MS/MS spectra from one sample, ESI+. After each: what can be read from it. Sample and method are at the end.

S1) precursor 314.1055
188.106 (999, C12H14NO+ loss of C2H6O4S), 189.092 (824), 160.073 (343), 160.112 (223, C11H14N+ loss of C3H6O5S), 161.097 (201, C11H13O+ loss of C3H7NO4S), 173.085 (197), 314.103 (171, C14H20NO5S+ (precursor)), 190.093 (168), 163.111 (166, C11H15O+ loss of C3H5NO4S), 149.093 (134), 151.070 (130), 105.067 (116), 135.079 (111), 191.102 (102)
ID: Tentative composition C14H20NO5S+. RT = 3.3 min

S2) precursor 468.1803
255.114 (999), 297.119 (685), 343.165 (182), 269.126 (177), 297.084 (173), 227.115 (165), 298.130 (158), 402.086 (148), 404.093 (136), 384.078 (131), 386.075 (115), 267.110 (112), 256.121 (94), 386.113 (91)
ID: No annotation. RT = 3.6 min

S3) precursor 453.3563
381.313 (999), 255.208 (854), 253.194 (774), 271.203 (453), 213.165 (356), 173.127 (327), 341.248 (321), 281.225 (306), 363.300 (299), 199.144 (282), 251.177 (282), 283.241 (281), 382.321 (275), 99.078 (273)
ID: Likely formula C27H48O5 ([M+H]+, ion C27H49O5+). Some main peaks are unassigned, so the spectrum may be mixed. RT = 4.6 min

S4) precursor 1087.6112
555.295 (999), 475.338 (942), 1007.652 (478, C54H96NaO13S+ loss of SO3), 497.296 (447), 457.328 (350), 556.299 (292), 476.340 (256), 1008.657 (217), 498.295 (192), 1087.609 (182, C54H96NaO16S2+ (precursor)), 417.336 (146), 550.344 (127), 399.327 (126), 458.331 (115)
ID: Composition C54H96NaO16S2+; not identified further. RT = 4.8 min

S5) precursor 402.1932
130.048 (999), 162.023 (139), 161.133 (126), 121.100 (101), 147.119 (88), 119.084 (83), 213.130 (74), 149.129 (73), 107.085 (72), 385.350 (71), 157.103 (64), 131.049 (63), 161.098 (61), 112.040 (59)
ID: Fragments with one fitting formula: 161.133 C12H17+, 121.100 C9H13+, 107.085 C8H11+. RT = 4.8 min

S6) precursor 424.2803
184.070 (999), 104.107 (745, C5H14NO+), 125.000 (536, C2H6O4P+), 295.134 (208), 424.278 (167, C20H43NO6P+ (precursor)), 159.118 (107), 121.101 (95, C9H13+), 95.080 (81), 109.097 (81), 135.116 (79, C10H15+), 149.087 (75), 337.239 (71), 152.033 (69), 164.106 (67, C10H14NO+)
ID: Tentative composition C20H43NO6P+. A better scan would help confirm this. RT = 4.8 min

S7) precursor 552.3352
475.342 (999, C29H47O5+ loss of CH3NOS), 457.327 (707), 473.321 (366), 439.314 (273), 399.328 (170), 377.211 (158), 381.314 (154, C27H41O+ loss of C3H9NO5S), 476.338 (129), 417.323 (126), 400.321 (121), 455.302 (110, C28H41NO4+•), 253.190 (109), 215.180 (92, C16H23+), 161.132 (87, C12H17+)
ID: Composition C30H50NO6S+; not identified further. Likely class: Steroids and steroid derivatives. A better scan would help confirm this. RT = 4.9 min

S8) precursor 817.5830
355.261 (999, C24H35O2+), 373.270 (509), 356.265 (272), 374.277 (111), 337.256 (52, C17H37O6+), 357.270 (35), 213.160 (33), 516.319 (32), 608.290 (26), 245.156 (25), 356.190 (21)
ID: Composition C48H81O10+; not identified further. A better scan would help confirm this. RT = 5.0 min.
Chance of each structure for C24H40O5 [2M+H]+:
- cholic acid, CC(CCC(=O)O)C1CCC2C3C(O)CC4CC(O)CCC4(C)C3CC(O)C12C, p=0.30
- avicholic acid, CC(CCC(=O)O)C1C(O)CC2C3C(O)CC4CC(O)CCC4(C)C3CCC21C, p=0.05
- 1,3,12-Trihydroxycholan-24-oic acid, CC(CCC(=O)O)C1CCC2C3CCC4CC(O)CC(O)C4(C)C3CC(O)C12C, p=0.04
- Cygnocholic acid, CC(CCC(=O)O)C1CC(O)C2C3C(O)CC4CC(O)CCC4(C)C3CCC12C, p=0.04
- 6a,12a-Dihydroxylithocholic acid, CC(CCC(=O)O)C1CCC2C3CC(O)C4CC(O)CCC4(C)C3CC(O)C12C, p=0.03
- not listed, p=0.54

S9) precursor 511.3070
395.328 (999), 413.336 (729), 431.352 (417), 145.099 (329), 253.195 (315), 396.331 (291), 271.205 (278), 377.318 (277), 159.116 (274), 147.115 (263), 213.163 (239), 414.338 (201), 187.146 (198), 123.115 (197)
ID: Tentative composition C28H47O6S+. A better scan would help confirm this. Some main peaks are unassigned, so the spectrum may be mixed. RT = 5.1 min

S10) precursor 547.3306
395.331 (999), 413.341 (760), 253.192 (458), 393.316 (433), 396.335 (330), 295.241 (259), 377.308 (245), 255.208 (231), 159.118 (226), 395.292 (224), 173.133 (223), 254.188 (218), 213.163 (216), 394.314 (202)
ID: Likely formula C28H50O8S ([M+H]+, ion C28H51O8S+). RT = 5.1 min

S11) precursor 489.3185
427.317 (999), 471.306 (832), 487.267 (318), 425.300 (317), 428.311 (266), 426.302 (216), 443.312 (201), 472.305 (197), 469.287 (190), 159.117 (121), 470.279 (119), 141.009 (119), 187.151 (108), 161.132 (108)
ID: Neutral losses: H2O to 471.306, CH2O2 to 443.312, CH2O2 + H2O to 425.300. Fragments with one fitting formula: 161.132 C12H17+, 159.117 C12H15+. RT = 5.1 min

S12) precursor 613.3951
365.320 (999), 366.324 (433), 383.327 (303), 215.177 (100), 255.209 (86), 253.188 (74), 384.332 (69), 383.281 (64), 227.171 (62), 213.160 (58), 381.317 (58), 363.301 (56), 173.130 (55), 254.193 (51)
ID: Tentative composition C33H57O10+. A better scan would help confirm this. Some main peaks are unassigned, so the spectrum may be mixed. RT = 5.3 min

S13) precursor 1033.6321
481.296 (999), 383.328 (820, C27H43O+), 401.340 (408, C27H45O2+), 482.299 (315), 463.283 (301, C30H39O4+), 384.334 (244), 365.320 (144, C27H41+), 462.264 (127), 402.342 (110), 464.287 (103), 483.300 (94), 480.278 (72), 498.286 (43), 465.290 (35)
ID: Tentative composition C54H97O14S2+. RT = 5.3 min

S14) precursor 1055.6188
441.333 (999), 539.300 (495), 459.344 (354), 442.337 (336), 436.377 (194), 383.331 (187, C27H43O+), 957.647 (169, C54H94NaO10S+ loss of H2O4S), 540.304 (131), 877.682 (122), 481.295 (116), 975.662 (112), 460.353 (111), 506.332 (111), 958.659 (105, C54H95NaO10S+•)
ID: Tentative composition C54H96NaO14S2+. This ion alone may not settle the call. RT = 5.4 min

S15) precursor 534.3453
383.331 (999, C24H47OS+ loss of C3H5NO6), 365.321 (298, C24H45S+ loss of C3H7NO7), 384.331 (264, C23H46NOS+ loss of C4H6O6), 257.231 (209, C16H33S+), 255.215 (175, C16H31S+), 401.343 (167, C24H49O2S+ loss of C3H3NO5), 147.112 (155), 399.315 (152), 159.116 (152, C12H15+), 213.161 (143), 227.180 (129, C17H23+), 199.149 (126, C15H19+), 366.328 (124), 201.165 (113, C15H21+)
ID: Tentative composition C27H52NO7S+. A better scan would help confirm this. RT = 5.4 min

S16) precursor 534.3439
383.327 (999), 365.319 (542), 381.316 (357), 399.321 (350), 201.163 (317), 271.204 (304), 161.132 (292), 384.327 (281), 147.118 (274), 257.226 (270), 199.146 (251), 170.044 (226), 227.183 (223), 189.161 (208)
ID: Composition C27H52NO7S+; not identified further. A better scan would help confirm this. RT = 5.5 min

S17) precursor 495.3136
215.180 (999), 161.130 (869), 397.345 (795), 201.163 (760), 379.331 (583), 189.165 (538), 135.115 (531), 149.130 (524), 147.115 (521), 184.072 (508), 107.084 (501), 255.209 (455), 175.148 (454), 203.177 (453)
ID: Unassigned. RT = 5.7 min

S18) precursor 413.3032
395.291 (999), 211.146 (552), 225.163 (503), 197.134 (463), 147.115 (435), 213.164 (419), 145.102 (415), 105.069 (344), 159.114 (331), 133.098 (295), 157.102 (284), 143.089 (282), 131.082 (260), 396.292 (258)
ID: Composition C27H41O3+; not identified further. A better scan would help confirm this. RT = 5.7 min

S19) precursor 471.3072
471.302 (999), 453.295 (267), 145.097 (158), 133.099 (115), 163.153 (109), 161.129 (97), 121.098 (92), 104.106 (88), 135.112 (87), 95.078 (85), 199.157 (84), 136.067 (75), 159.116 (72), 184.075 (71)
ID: Neutral losses: H2O to 453.295. Fragments with one fitting formula: 159.116 C12H15+, 135.112 C5H15N2O2+, 104.106 C5H14NO+. RT = 5.7 min

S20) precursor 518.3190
459.247 (999, C21H41NaO7P+ loss of C3H9N), 313.271 (265, C19H37O3+), 146.982 (227, C2H5NaO4P+), 104.106 (221, C5H14NO+), 460.247 (196), 184.075 (150, C12H10NO+), 337.249 (136), 462.266 (133), 227.145 (100), 126.020 (99), 199.145 (76), 213.162 (73), 319.239 (72), 208.061 (65)
ID: A weak lead: LPC 16:0, C24H50NO7P, [M+Na]+. RT = 5.9 min

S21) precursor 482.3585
184.073 (999, C5H15NO4P+), 104.106 (673, C5H14NO+), 482.359 (275, C24H53NO6P+ (precursor)), 125.000 (265, C2H6O4P+), 411.325 (48), 105.109 (47), 185.075 (46), 201.163 (39), 126.018 (36), 383.325 (32), 191.140 (29), 175.153 (28), 365.319 (28), 163.153 (27)
ID: Likely the lipid LPC O-16:0 (C24H52NO6P, [M+H]+). RT = 6.0 min

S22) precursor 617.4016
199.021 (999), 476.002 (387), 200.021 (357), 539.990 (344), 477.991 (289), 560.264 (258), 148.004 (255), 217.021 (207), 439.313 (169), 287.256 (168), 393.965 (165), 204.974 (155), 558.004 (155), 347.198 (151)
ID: Tentative composition C34H58NaO8+. Some main peaks are unassigned, so the spectrum may be mixed. RT = 6.9 min

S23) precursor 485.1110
485.110 (999, C23H21F3N2NaO3S+ (precursor)), 319.109 (375), 375.170 (173), 263.044 (146), 301.065 (69), 227.041 (67), 376.175 (64), 147.109 (53), 132.068 (48), 223.063 (48, C12H9FN2Na+), 267.076 (48), 431.237 (45), 283.238 (43), 133.098 (40)
ID: Tentative composition C23H21F3N2NaO3S+. This ion alone may not settle the call. RT = 7.1 min

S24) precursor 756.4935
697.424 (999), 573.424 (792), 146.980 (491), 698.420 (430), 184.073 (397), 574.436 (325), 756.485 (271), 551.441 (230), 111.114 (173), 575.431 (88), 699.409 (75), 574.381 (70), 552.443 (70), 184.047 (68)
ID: Tentative composition C42H72NNaO7P+. RT = 8.0 min

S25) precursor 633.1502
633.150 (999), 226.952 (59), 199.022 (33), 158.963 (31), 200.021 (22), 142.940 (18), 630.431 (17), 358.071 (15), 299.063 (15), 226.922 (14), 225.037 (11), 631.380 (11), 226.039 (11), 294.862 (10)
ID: Likely siloxane background ion. A better scan would help confirm this. RT = 8.1 min

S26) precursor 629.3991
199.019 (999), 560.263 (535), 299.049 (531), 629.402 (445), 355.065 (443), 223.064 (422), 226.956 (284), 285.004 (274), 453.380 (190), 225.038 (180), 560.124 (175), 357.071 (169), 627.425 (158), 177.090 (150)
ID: Composition C35H58NaO8+; not identified further. A better scan would help confirm this. RT = 8.1 min

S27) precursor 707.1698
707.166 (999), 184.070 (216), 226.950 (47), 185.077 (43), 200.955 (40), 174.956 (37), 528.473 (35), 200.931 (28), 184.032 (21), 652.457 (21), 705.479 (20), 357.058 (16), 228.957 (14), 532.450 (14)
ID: Likely siloxane background ion. A better scan would help confirm this. RT = 8.6 min

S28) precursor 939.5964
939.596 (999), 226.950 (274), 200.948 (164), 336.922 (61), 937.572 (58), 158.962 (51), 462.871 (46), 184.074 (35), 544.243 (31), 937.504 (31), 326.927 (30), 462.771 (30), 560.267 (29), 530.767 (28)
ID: Tentative composition C51H88O13P+. A better scan would help confirm this. RT = 8.6 min

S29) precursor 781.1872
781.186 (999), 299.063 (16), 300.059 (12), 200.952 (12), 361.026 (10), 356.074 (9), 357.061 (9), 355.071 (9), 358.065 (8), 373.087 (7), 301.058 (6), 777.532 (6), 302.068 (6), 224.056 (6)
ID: Likely siloxane background ion. A better scan would help confirm this. RT = 8.9 min

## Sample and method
Source given for the study: animalia
Instrument: maXis
Preparation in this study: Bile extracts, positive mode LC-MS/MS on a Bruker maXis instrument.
Material: bile
Method: positive mode LC-MS/MS, maXis
Dataset: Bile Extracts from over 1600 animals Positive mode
